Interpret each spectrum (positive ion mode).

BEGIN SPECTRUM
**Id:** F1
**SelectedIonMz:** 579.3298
162.979: 14% "C4H4O5P+"; 180.990: 57% "C4H6O6P+"; 188.995: 16% "C6H6O5P+"
216.990: 21% "C7H6O6P+"; 219.004: 12% "C7H8O6P+"; 235.000: 53% "C7H8O7P+"
244.985: 27% "C8H6O7P+"; 262.995: 100%; 319.058: 14%
375.123: 12%; 449.194: 40% "C20H34O9P+"; 505.255: 28% "C24H42O9P+"
523.271: 11% "C24H44O10P+"; 579.331: 49% "C28H52O10P+ precursor"
END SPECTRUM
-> C28H52O10P+; most likely C28H51O10P as [M+H]+. No structure assigned. A better scan would help confirm this. Confidence 0.80. Observed at 439 s.
Structure candidates for C28H51O10P [M+H]+, most likely first: CCCCOC(=O)CC(C(=O)OCCCC)P(=O)(OCCCC)C(CC(=O)OCCCC)C(=O)OCCCC (in silico): 0.13 | none of these: 0.87

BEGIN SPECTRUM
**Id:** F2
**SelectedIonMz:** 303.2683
81.034: 71% "C5H5O+"; 83.084: 29% "C6H11+"; 89.023: 23%
91.054: 19% "C7H7+"; 93.069: 21% "C7H9+"; 95.084: 24%
109.101: 39% "C8H13+"; 119.085: 36% "C9H11+"; 121.102: 23% "C9H13+"
123.079: 18% "C8H11O+"; 131.083: 23%; 133.101: 59% "C10H13+"
147.115: 25%; 303.268: 100% "C21H35O+ precursor"
END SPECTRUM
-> The ion is C21H35O+. A better scan would help confirm this. Confidence 0.94. Observed at 435 s.
Structure candidates for C21H34O [M+H]+, most likely first: CCC1C(=O)CC2C3CCC4CCCCC4(C)C3CCC12C: 0.05 | CC1(C)CC2C3CCC4CCCCC4(C)C3CCC2(C)C1=O: 0.05 | CCC1CCC2C3CCC4CCCC(=O)C4(C)C3CCC12C: 0.05 | CCC1CCC2C3CCC4CC(=O)CCC4(C)C3CCC12C: 0.03 | none of these: 0.82

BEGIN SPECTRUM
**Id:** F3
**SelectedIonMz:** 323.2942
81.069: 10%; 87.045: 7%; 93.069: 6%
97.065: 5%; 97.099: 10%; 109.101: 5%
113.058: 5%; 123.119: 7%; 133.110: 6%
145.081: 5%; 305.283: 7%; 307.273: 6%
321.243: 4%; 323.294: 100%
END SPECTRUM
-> Best ion formula, uncertain: C21H39O2+. Observed at 431 s.

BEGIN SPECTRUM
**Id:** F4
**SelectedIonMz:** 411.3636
111.116: 12% "C8H15+"; 123.116: 14% "C9H15+"; 147.118: 14% "C11H15+"
149.131: 14% "C11H17+"; 161.131: 12% "C12H17+"; 175.150: 19%
177.162: 15%; 189.165: 14% "C14H21+"; 203.178: 35% "C15H23+"
215.175: 14%; 217.195: 17% "C16H25+"; 229.193: 15% "C17H25+"
393.352: 17% "C29H45+"; 411.361: 100% "C29H47O+ precursor"
END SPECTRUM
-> Best ion formula, uncertain: C29H47O+. Confidence 0.61. Observed at 434 s.

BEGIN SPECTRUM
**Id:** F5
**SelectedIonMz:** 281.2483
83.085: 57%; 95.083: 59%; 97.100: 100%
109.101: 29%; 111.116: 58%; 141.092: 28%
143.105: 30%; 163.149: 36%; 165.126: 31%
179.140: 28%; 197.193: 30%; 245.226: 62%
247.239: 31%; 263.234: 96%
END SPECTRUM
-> The ion is C18H33O2+. Observed at 433 s.

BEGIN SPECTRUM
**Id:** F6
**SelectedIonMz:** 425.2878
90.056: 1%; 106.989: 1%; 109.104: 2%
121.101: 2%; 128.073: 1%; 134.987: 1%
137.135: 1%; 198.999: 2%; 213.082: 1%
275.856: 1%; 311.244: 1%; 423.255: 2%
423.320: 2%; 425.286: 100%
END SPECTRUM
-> Best ion formula, uncertain: C22H42NaO6+. A better scan would help confirm this. Observed at 437 s.

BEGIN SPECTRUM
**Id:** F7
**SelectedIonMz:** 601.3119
177.029: 1% "C4H11NaO4P+"; 179.068: 4% "C8H12NaO3+"; 259.034: 4% "C8H13NaO6P+"
315.097: 11%; 316.099: 2%; 443.179: 1% "C19H33NaO8P+"
471.175: 3% "C20H33NaO9P+"; 499.242: 3%; 501.260: 2%
527.238: 5% "C24H41NaO9P+"; 528.240: 1%; 545.247: 5% "C24H43NaO10P+"
546.252: 1%; 601.312: 100% "C28H51NaO10P+ precursor"
END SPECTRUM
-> C28H51NaO10P+; most likely C28H51O10P as [M+Na]+. No structure assigned. A better scan would help confirm this. Confidence 0.79. Observed at 441 s.

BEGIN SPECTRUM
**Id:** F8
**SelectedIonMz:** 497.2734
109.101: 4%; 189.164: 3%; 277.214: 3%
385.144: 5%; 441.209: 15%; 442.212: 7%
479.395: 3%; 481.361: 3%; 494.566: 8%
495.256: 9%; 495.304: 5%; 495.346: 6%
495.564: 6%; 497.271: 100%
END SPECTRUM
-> Best ion formula, uncertain: C28H42NaO4S+. A better scan would help confirm this. Observed at 437 s.

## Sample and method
Source: Homo sapiens
Mass spectrometer: maXis
Study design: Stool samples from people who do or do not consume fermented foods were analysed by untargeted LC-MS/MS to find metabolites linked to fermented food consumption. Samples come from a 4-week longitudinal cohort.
This injection: material: feces
Dataset: Danone fermentation study
Keywords: fecal, fermentation, fermented foods
